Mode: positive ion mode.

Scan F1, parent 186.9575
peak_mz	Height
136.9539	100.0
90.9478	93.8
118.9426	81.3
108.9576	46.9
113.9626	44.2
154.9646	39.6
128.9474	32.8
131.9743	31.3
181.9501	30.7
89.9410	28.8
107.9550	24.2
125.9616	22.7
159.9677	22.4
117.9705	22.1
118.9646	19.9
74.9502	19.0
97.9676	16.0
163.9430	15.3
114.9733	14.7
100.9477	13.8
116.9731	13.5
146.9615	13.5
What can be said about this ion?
Likely inorganic or metal-containing ion. (p = 0.80). Eluted at 12 s.

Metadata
Organism: Mus musculus
Mass spectrometer: maXis
This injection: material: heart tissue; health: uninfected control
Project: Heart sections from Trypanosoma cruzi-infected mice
